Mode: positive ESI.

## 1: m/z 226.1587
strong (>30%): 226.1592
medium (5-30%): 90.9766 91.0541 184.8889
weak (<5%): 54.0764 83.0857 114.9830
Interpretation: The ion is C16H20N+. This scan alone may not settle the call. Elutes at 9.3 min.

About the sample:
Species: Rattus
MS platform: Q Exactive
Preparation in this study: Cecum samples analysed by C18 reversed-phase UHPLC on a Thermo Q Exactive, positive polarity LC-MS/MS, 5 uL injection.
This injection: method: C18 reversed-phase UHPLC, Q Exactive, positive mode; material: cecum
Title: SEED - Rat Cecum
